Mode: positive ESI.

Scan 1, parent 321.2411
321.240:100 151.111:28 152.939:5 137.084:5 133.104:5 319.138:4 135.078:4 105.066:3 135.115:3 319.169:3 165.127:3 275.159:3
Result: Tentative composition C20H33O3+. Elutes at 520 s.

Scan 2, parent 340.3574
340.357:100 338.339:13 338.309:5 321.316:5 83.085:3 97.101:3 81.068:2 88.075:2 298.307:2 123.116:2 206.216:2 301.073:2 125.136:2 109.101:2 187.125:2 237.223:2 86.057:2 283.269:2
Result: Tentative composition C22H46NO+. Elutes at 518 s.

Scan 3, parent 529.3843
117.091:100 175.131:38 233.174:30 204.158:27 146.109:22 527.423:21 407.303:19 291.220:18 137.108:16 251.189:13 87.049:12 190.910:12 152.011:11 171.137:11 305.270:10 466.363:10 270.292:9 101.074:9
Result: Fragments with one fitting formula: 171.137 C10H19O2+, 117.091 C6H13O2+. Formula: undetermined. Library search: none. Elutes at 521 s.

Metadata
Organism: Homo sapiens
Instrument: maXis
Study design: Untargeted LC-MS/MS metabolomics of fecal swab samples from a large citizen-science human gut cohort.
Material: feces
Extract: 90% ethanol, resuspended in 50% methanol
Clinical group: unhealthy (not otherwise specified)
Study: AmericanGut3K dataset
Tags: Fecal
